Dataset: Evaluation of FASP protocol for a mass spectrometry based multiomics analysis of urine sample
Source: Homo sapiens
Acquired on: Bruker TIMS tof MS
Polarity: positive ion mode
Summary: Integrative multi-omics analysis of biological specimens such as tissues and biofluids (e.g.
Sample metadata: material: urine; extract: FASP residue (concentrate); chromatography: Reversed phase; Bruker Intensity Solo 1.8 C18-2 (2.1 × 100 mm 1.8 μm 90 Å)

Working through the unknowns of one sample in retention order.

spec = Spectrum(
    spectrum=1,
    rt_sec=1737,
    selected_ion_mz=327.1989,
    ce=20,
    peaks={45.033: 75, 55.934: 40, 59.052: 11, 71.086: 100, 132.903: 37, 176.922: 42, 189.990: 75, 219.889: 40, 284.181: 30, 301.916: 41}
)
The ion is C14H31O8+. This scan alone may not settle the call. Much of the strong signal is not assigned to this ion.

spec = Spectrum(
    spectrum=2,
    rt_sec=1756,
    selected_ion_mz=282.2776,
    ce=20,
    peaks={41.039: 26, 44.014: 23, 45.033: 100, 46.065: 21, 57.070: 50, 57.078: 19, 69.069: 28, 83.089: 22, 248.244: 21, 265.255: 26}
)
Tentative composition C18H36NO+.
Fragment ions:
- m/z 41.039 C3H5+
- m/z 44.014 CH2NO+
- m/z 45.033 C2H5O+
- m/z 46.065 C2H8N+
- m/z 57.070 C4H9+
- m/z 69.069 C5H9+

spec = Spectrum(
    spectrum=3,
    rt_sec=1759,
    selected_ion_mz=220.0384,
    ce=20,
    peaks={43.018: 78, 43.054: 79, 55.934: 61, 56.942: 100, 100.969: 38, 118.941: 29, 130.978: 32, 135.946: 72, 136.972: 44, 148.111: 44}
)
Likely inorganic or metal-containing ion.

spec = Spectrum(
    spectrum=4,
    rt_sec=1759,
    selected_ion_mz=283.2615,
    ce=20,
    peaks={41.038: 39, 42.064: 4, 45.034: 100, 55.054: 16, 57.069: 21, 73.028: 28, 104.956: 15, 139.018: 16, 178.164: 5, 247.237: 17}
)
A weak lead: FA 18:1, C18H34O2, [M+H]+. The spectrum may be mixed.
Fragment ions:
- m/z 41.038 C3H5+
- m/z 45.034 C2H5O+
- m/z 55.054 C4H7+
- m/z 57.069 C4H9+
- m/z 73.028 C3H5O2+

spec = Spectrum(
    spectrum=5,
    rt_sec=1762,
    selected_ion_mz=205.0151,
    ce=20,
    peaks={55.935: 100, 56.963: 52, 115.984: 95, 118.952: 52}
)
Likely inorganic or metal-containing ion.

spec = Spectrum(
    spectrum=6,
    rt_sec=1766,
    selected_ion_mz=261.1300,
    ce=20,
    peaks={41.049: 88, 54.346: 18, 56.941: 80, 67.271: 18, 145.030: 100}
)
The ion is C10H22NaO6+. Another ion of the same compound would help confirm this. Much of the strong signal is not assigned to this ion.

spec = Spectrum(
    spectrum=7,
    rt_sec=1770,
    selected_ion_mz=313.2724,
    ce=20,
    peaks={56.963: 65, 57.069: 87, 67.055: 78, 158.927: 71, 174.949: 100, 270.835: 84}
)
Tentative composition C19H37O3+. Much of the strong signal is not assigned to this ion.

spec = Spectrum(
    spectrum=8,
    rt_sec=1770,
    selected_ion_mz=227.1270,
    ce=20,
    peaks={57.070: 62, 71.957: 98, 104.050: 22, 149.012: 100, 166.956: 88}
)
Tentative composition C12H19O4+. This scan alone may not settle the call. Much of the strong signal is not assigned to this ion.

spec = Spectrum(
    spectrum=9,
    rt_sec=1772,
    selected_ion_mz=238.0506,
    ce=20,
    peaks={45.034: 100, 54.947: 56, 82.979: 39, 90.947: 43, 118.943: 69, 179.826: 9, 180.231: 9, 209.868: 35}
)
Likely inorganic or metal-containing ion.

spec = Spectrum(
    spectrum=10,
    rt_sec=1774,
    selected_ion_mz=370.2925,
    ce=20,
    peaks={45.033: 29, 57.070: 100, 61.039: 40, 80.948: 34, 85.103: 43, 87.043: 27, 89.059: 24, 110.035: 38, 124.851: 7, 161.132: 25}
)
Low-mass fragments fit 161.132 C12H17+, 110.035 C4H4N3O+, 89.059 C4H9O2+, 57.070 C4H9+. Often a marker: 89.059 (polyethylene glycol unit); isomers are possible. No confident formula. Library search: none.

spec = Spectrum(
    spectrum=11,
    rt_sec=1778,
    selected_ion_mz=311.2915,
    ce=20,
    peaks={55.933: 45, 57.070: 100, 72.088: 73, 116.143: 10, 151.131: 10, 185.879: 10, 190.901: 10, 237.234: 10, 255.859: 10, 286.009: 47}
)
The ion is C20H39O2+. This scan alone may not settle the call. Much of the strong signal is not assigned to this ion.

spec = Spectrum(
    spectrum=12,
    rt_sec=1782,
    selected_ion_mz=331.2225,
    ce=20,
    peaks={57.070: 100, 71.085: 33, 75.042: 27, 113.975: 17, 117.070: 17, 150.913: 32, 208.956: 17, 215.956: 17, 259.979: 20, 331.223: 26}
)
Low-mass fragments fit 117.070 C9H9+, 71.085 C5H11+, 57.070 C4H9+. No confident formula. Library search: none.

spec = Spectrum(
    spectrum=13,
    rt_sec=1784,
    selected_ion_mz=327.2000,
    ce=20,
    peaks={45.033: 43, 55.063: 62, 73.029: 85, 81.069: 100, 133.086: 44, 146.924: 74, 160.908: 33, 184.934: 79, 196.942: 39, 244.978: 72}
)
[M+H]+ of C14H30O8; a weak lead is heptaethylene glycol, OCCOCCOCCOCCOCCOCCOCCO or something close to it. Much of the strong signal is not assigned to this ion.

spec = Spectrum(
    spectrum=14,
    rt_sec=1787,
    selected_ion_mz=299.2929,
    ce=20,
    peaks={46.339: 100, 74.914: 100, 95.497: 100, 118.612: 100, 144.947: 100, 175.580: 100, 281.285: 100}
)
Tentative composition C19H39O2+. Much of the strong signal is not assigned to this ion.

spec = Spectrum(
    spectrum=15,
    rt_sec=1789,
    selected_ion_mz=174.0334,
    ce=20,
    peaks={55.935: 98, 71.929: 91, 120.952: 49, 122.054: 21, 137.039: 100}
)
Likely inorganic or metal-containing ion.

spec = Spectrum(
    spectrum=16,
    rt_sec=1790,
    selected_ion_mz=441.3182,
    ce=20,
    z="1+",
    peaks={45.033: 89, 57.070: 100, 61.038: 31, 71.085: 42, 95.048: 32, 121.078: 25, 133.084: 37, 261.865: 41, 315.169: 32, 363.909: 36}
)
Low-mass fragments fit 71.085 C5H11+, 57.070 C4H9+, 45.033 C2H5O+. Tentative formulas, best first: C25H45O6+ 0.19. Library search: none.

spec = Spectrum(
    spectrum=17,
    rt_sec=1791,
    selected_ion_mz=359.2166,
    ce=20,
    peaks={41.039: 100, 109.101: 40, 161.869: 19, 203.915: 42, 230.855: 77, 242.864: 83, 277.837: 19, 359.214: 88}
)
Low-mass fragments fit 109.101 C8H13+, 41.039 C3H5+. No confident formula. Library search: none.

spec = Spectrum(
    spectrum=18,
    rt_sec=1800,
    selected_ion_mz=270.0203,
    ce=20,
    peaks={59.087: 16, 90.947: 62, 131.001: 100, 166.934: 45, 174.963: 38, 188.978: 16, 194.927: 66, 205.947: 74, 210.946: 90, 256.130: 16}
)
Likely inorganic or metal-containing ion.

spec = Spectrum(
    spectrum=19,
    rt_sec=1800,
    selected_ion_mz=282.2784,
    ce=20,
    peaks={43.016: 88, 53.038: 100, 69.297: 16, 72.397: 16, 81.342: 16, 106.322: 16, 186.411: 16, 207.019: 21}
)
Tentative composition C18H36NO+. This scan alone may not settle the call.

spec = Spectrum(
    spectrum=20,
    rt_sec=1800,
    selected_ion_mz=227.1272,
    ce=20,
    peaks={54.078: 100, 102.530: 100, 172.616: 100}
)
Tentative composition C12H19O4+. This scan alone may not settle the call. Much of the strong signal is not assigned to this ion.

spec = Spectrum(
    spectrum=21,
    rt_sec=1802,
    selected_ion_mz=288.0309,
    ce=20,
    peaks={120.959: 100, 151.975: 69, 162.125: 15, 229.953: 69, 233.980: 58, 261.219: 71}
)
Likely inorganic or metal-containing ion.
